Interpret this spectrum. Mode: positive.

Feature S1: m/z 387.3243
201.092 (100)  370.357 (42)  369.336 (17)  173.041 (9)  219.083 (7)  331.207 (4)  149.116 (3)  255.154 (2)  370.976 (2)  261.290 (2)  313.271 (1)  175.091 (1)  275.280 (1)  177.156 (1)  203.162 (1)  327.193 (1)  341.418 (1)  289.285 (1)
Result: Best ion formula, uncertain: C24H44NaO2+. This ion alone may not settle the call. tR 37.0 min.

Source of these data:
Source: Homo sapiens
MS platform: LTQ Orbitrap Velos
This injection: time: 24 h; material: primary lung fibroblasts; treatment: mock infection (control); method: lipidomics LC-MS/MS, HSST3 column, positive mode
Dataset: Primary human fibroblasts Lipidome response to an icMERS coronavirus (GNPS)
